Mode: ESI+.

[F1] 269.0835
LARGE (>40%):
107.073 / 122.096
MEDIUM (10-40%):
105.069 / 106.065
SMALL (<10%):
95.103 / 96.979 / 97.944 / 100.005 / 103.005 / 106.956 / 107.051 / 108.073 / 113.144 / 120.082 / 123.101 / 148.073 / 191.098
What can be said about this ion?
Ion formula probably C16H13O4+. A better scan would help confirm this. Much of the strong signal is not assigned to this ion. RT 331 s.

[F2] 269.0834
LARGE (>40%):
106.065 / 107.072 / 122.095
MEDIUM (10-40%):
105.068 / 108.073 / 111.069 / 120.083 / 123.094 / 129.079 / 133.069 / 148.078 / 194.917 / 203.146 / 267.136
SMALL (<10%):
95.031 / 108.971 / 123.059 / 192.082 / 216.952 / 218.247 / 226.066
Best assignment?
Ion formula probably C16H13O4+. A better scan would help confirm this. Much of the strong signal is not assigned to this ion. RT 333 s.

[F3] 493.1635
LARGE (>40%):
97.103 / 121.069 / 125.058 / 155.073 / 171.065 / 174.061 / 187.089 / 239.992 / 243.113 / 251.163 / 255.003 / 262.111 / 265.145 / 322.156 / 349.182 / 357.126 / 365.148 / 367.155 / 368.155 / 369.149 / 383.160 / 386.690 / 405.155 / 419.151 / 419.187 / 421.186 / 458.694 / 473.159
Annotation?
Neutral losses: HF to 473.159. Fragments with one fitting formula: 97.103 C7H13+. RT 361 s.

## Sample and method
Instrument: maXis
Study design: Spectral library of NIH Natural Product Library compounds, each acquired as a single pure compound at 10 µM in methanol by LC-MS/MS. There is no biological comparison; the runs serve as reference spectra.
Preparation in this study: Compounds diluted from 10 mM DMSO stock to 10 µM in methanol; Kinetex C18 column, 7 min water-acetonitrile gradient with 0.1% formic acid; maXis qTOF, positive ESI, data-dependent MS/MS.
Run details: material: natural product library compound MLS001158986; method: Bruker maXis qTOF, positive ESI, C18 reversed phase LC-MS/MS; run type: standard
Title: NIH Natural Products Library
Repository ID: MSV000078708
